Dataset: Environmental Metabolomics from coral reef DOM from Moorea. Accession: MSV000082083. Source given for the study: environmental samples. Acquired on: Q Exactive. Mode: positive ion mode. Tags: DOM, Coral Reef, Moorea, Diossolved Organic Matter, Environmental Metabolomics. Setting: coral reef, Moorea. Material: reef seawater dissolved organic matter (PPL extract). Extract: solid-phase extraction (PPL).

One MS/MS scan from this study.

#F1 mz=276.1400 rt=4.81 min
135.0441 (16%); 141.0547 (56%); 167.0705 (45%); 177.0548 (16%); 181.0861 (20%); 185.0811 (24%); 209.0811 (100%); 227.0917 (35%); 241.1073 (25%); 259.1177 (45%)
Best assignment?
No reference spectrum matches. No formula scored well.
